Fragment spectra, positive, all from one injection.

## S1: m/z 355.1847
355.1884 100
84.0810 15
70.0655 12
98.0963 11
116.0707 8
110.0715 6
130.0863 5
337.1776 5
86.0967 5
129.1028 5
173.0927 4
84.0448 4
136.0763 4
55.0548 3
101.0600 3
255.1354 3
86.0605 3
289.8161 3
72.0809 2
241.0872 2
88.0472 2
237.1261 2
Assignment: By mass alone: 173.0927 C7H13N2O3+, 136.0763 C8H10NO+, 130.0863 C6H12NO2+, 129.1028 C6H13N2O+, 116.0707 C5H10NO2+, 110.0715 C5H8N3+, 101.0600 C5H9O2+, 98.0963 C6H12N+, 86.0967 C5H12N+, 86.0605 C4H8NO+, 84.0810 C5H10N+, 84.0448 C4H6NO+, 72.0809 C4H10N+, 70.0655 C4H8N+, 55.0548 C4H7+. No confident formula. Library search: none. Retention 31 s.

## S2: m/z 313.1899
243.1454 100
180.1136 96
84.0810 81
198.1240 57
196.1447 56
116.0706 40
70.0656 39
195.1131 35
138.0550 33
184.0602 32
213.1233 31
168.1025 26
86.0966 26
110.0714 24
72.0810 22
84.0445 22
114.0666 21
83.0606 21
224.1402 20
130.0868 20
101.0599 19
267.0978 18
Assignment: By mass alone: 168.1025 C9H14NO2+, 138.0550 C7H8NO2+, 130.0868 C6H12NO2+, 116.0706 C5H10NO2+, 110.0714 C5H8N3+, 101.0599 C5H9O2+, 86.0966 C5H12N+, 84.0810 C5H10N+, 84.0445 C4H6NO+, 83.0606 C4H7N2+, 72.0810 C4H10N+, 70.0656 C4H8N+. No confident formula. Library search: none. Retention 34 s.

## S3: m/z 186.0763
140.0709 100 C7H10NO2+
112.0758 20 C6H10NO+
186.0753 16 C8H12NO4+ precursor
140.0818 14
140.1069 11
84.0810 11 C5H10N+
114.0663 8
158.0812 7 C7H12NO3+
138.0551 7 C7H8NO2+
86.0966 6 C5H12N+
168.0647 5 C8H10NO3+
129.1021 5
126.0653 5
168.0757 5
128.0708 5 C6H10NO2+
158.0930 4
126.0549 4 C6H8NO2+
70.0656 4 C4H8N+
87.0555 4
144.0658 4
84.0445 4
72.0811 4
Assignment: Composition C8H12NO4+; not identified further. A better scan would help confirm this. Retention 26 s.

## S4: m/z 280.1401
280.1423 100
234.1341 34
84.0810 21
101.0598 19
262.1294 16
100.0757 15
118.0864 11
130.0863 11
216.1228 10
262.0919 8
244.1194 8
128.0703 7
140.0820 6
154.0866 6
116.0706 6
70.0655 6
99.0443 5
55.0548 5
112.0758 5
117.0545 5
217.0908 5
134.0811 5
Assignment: Neutral losses: H2O to 262.1294, CH2O2 to 234.1341, C6H10O5 to 118.0864, C6H12O6 to 100.0757. By mass alone: 140.0820 C6H10N3O+, 134.0811 C5H12NO3+, 130.0863 C6H12NO2+, 128.0703 C6H10NO2+, 118.0864 C5H12NO2+, 117.0545 C5H9O3+, 116.0706 C5H10NO2+, 112.0758 C6H10NO+, 101.0598 C5H9O2+, 100.0757 C5H10NO+, 99.0443 C5H7O2+, 84.0810 C5H10N+, 70.0655 C4H8N+, 55.0548 C4H7+. No confident formula. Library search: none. Retention 20 s.

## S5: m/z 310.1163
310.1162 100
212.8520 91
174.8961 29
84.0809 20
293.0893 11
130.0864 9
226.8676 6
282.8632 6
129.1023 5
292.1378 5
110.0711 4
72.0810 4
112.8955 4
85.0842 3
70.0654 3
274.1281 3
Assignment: Neutral losses: NH3 to 293.0893. By mass alone: 130.0864 C6H12NO2+, 129.1023 C6H13N2O+, 84.0809 C5H10N+. No confident formula. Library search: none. Retention 17 s.

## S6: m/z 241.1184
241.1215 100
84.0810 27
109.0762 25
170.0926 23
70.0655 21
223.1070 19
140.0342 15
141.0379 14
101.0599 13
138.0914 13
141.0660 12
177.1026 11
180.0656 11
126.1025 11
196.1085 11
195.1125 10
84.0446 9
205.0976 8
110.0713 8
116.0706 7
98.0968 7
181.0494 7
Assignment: Neutral losses: H2O to 223.1070, CH2O2 to 195.1125, CH2O2 + H2O to 177.1026, C5H8O4 to 109.0762. By mass alone: 170.0926 C7H12N3O2+, 141.0660 C6H9N2O2+, 140.0342 C6H6NO3+, 138.0914 C8H12NO+, 116.0706 C5H10NO2+, 110.0713 C5H8N3+, 109.0762 C6H9N2+, 101.0599 C5H9O2+, 98.0968 C6H12N+, 84.0810 C5H10N+, 84.0446 C4H6NO+, 70.0655 C4H8N+. No confident formula. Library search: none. Retention 29 s.

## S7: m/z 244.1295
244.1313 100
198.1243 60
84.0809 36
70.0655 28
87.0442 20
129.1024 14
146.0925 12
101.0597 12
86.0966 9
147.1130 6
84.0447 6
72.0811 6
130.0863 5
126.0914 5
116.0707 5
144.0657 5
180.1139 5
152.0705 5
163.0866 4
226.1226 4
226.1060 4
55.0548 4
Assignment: Neutral losses: CH2O2 to 198.1243. Ranked ion formulas (unconfirmed): C10H18N3O4+ (90% of fragment height). Top candidate: [M+H]+ of C10H17N3O4. Assuming C10H18N3O4+: peaks explained: 198.1243 C9H16N3O2+, 180.1139 C9H14N3O+, 163.0866 C9H11N2O+, 152.0705 C8H10NO2+, 147.1130 C6H15N2O2+, 146.0925 C5H12N3O2+, 144.0657 C6H10NO3+, 130.0863 C6H12NO2+, 129.1024 C6H13N2O+, 126.0914 C7H12NO+, 116.0707 C5H10NO2+, 101.0597 C5H9O2+, 87.0442 C4H7O2+, 86.0966 C5H12N+, 84.0809 C5H10N+, 84.0447 C4H6NO+, 72.0811 C4H10N+, 70.0655 C4H8N+, 55.0548 C4H7+. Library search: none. Retention 27 s.

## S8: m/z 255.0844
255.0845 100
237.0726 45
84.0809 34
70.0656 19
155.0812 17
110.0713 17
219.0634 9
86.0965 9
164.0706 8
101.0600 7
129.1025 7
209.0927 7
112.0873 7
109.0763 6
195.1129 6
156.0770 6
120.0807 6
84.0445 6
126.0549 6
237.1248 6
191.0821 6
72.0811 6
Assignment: Neutral losses: 2 H2O to 219.0634. By mass alone: 156.0770 C6H10N3O2+, 126.0549 C6H8NO2+, 120.0807 C8H10N+, 112.0873 C5H10N3+, 110.0713 C5H8N3+, 109.0763 C6H9N2+, 101.0600 C5H9O2+, 84.0809 C5H10N+, 84.0445 C4H6NO+, 72.0811 C4H10N+, 70.0656 C4H8N+. No confident formula. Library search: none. Retention 26 s.

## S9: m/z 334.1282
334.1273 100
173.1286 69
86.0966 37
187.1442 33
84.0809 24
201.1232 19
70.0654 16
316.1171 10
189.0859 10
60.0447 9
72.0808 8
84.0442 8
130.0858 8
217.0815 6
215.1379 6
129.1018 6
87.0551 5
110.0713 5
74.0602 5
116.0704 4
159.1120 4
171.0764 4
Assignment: Neutral losses: H2O to 316.1171. By mass alone: 173.1286 C8H17N2O2+, 171.0764 C7H11N2O3+, 116.0704 C5H10NO2+, 110.0713 C5H8N3+, 87.0551 C3H7N2O+, 86.0966 C5H12N+, 84.0809 C5H10N+, 84.0442 C4H6NO+, 74.0602 C3H8NO+, 72.0808 C4H10N+, 70.0654 C4H8N+, 60.0447 C2H6NO+. No confident formula. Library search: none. Retention 29 s.

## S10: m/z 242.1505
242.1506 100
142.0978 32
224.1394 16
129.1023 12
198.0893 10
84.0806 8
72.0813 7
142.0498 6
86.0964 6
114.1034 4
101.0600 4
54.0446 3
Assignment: Neutral losses: H2O to 224.1394. Ranked ion formulas (unconfirmed): C11H20N3O3+ (85% of fragment height). Top candidate: [M+H]+ of C11H19N3O3. Assuming C11H20N3O3+: assigned ions: 224.1394 C11H18N3O2+, 142.0978 C6H12N3O+, 142.0498 C6H8NO3+, 129.1023 C6H13N2O+, 114.1034 C5H12N3+, 101.0600 C5H9O2+, 86.0964 C5H12N+, 84.0806 C5H10N+, 72.0813 C4H10N+. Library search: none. Retention 56 s.

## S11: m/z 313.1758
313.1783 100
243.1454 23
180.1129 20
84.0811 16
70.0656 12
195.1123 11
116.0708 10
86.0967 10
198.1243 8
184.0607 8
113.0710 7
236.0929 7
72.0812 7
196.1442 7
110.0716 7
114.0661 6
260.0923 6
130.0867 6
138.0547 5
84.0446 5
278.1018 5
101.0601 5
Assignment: By mass alone: 138.0547 C7H8NO2+, 130.0867 C6H12NO2+, 116.0708 C5H10NO2+, 114.0661 C4H8N3O+, 113.0710 C5H9N2O+, 110.0716 C5H8N3+, 101.0601 C5H9O2+, 86.0967 C5H12N+, 84.0811 C5H10N+, 84.0446 C4H6NO+, 72.0812 C4H10N+, 70.0656 C4H8N+. No confident formula. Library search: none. Retention 35 s.

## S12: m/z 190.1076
190.1070 100 C8H16NO4+ precursor
130.0864 59 C6H12NO2+
101.0598 55 C5H9O2+
144.1023 47 C7H14NO2+
126.0915 47 C7H12NO+
112.0758 36 C6H10NO+
95.0605 26
90.0551 21 C3H8NO2+
84.0810 20 C5H10N+
154.0865 16 C8H12NO2+
55.0548 13 C4H7+
130.0498 11 C5H8NO3+
72.0811 11 C4H10N+
96.0446 10 C5H6NO+
172.0970 10 C8H14NO3+
83.0493 10 C5H7O+
144.1130 10
172.1336 9
144.0659 7 C6H10NO3+
167.0877 6
154.1230 6
84.0446 6 C4H6NO+
Assignment: Best ion formula, uncertain: C8H16NO4+. A better scan would help confirm this. Retention 20 s.

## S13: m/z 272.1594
157.1337 100 C8H17N2O+
86.0966 97 C5H12N+
84.0809 51 C5H10N+
259.0841 30
185.1289 30 C9H17N2O2+
70.0657 23 C4H8N+
72.0810 16 C4H10N+
215.0944 16
116.0709 8 C5H10NO2+
129.1024 8 C6H13N2O+
171.0769 7 C7H11N2O3+
88.0394 6 C3H6NO2+
74.0604 6 C3H8NO+
196.0724 6
130.0858 5 C6H12NO2+
102.0546 5 C4H8NO2+
172.8807 5
101.0601 5 C5H9O2+
70.0688 5
114.0654 5 C4H8N3O+
161.8686 4
Assignment: Best ion formula, uncertain: C12H22N3O4+. A better scan would help confirm this. Retention 35 s.

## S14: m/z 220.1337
220.1332 100 C13H18NO2+ precursor
120.0809 54 C8H10N+
101.0598 16 C5H9O2+
55.0547 5 C4H7+
83.0495 4 C5H7O+
84.0815 4 C5H10N+
60.9811 4
146.8663 3
Assignment: Best ion formula, uncertain: C13H18NO2+. Retention 56 s.

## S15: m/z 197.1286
197.1286 100 C10H17N2O2+ precursor
97.0761 28 C5H9N2+
86.0966 19 C5H12N+
84.0445 14 C4H6NO+
101.0598 8 C5H9O2+
169.0719 8
151.0754 7 C9H11O2+
79.0544 6 C6H7+
123.0440 6 C7H7O2+
84.0808 6 C5H10N+
127.0867 5 C6H11N2O+
133.0651 5 C9H9O+
151.0866 4 C8H11N2O+
151.0395 4
95.0492 4 C6H7O+
179.0696 4
137.0600 4 C8H9O2+
70.0655 4 C4H8N+
179.1167 4
129.0660 3 C5H9N2O2+
105.0704 3 C8H9+
134.0967 3 C9H12N+
Assignment: Best ion formula, uncertain: C10H17N2O2+. Retention 38 s.

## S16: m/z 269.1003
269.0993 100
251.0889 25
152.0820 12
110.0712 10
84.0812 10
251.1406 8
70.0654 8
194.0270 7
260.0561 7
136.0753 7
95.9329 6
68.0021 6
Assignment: Neutral losses: H2O to 251.0889. By mass alone: 152.0820 C7H10N3O+, 110.0712 C5H8N3+, 84.0812 C5H10N+, 70.0654 C4H8N+. No confident formula. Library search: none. Retention 47 s.

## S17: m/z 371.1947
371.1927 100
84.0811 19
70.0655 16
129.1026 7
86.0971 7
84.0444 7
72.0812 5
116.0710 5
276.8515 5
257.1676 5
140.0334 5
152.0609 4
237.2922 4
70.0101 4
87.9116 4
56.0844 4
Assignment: By mass alone: 129.1026 C6H13N2O+, 116.0710 C5H10NO2+, 84.0811 C5H10N+, 84.0444 C4H6NO+, 72.0812 C4H10N+, 70.0655 C4H8N+. No confident formula. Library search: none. Retention 38 s.

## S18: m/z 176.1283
176.1283 100 C8H18NO3+ precursor
140.1070 44 C8H14NO+
101.0598 28 C5H9O2+
158.1178 16 C8H16NO2+
112.1121 16 C7H14N+
159.0764 15
130.1227 13 C7H16NO+
76.0760 11 C3H10NO+
58.0656 11 C3H8N+
70.0655 10 C4H8N+
113.0710 10
55.0548 7 C4H7+
83.0493 6 C5H7O+
112.0758 5 C6H10NO+
116.0708 4 C5H10NO2+
130.0864 4 C6H12NO2+
87.0441 3 C4H7O2+
72.0812 3 C4H10N+
115.0866 3
82.0653 3 C5H8N+
158.0817 3
84.0810 3 C5H10N+
Assignment: [M+H]+ of C8H17NO3; best candidate, uncertain: 5-(2-hydroxypropylamino)pentanoic acid, CC(O)CNCCCCC(=O)O. Retention 21 s.
Ranked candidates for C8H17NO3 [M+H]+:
5-(2-hydroxypropylamino)pentanoic acid, CC(O)CNCCCCC(=O)O (0.60)
5-(3-hydroxypropylamino)pentanoic acid, O=C(O)CCCCNCCCO (0.09)
other (0.31)

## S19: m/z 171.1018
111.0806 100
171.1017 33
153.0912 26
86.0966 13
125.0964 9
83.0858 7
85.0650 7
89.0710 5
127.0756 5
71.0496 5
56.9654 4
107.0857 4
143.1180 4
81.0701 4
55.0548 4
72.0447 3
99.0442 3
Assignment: Neutral losses: H2O to 153.0912, C2H4O2 to 111.0806. By mass alone: 153.0912 C9H13O2+, 127.0756 C7H11O2+, 125.0964 C8H13O+, 111.0806 C7H11O+, 85.0650 C5H9O+, 83.0858 C6H11+, 71.0496 C4H7O+. No confident formula. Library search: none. Retention 40 s.

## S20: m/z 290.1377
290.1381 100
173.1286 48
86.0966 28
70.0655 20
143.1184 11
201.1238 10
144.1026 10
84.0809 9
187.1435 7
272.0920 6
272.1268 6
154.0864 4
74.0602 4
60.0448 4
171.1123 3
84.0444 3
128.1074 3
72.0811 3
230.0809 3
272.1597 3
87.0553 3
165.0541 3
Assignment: Best ion formula, uncertain: C16H20NO4+. Retention 34 s.

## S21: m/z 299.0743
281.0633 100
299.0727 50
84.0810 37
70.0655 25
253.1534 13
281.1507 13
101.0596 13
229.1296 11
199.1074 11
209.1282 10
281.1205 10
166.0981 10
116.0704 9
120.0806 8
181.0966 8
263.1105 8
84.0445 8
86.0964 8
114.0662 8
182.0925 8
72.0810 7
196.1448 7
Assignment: Neutral losses: H2O to 281.0633. By mass alone: 120.0806 C8H10N+, 116.0704 C5H10NO2+, 114.0662 C4H8N3O+, 101.0596 C5H9O2+, 86.0964 C5H12N+, 84.0810 C5H10N+, 84.0445 C4H6NO+, 72.0810 C4H10N+, 70.0655 C4H8N+. No confident formula. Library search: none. Retention 33 s.

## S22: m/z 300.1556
300.1555 100 C13H22N3O5+ precursor
187.1079 42 C8H15N2O3+
70.0657 31 C4H8N+
86.0967 29 C5H12N+
116.0703 16 C5H10NO2+
195.0114 16
84.0810 14 C5H10N+
282.1426 9
220.1087 8 C11H14N3O2+
129.1020 8 C6H13N2O+
183.1504 7
286.6924 7
72.0812 6 C4H10N+
239.2313 6
177.9078 6
Assignment: Best ion formula, uncertain: C13H22N3O5+. This ion alone may not settle the call. Retention 43 s.

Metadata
Source: Homo sapiens
MS platform: Q Exactive
This injection: clinical group: rheumatoid arthritis; time: day 0 of diet; material: feces; treatment: Rox diet
Data set: Pilot Data - Human Rheumatoid arthritis
Tags: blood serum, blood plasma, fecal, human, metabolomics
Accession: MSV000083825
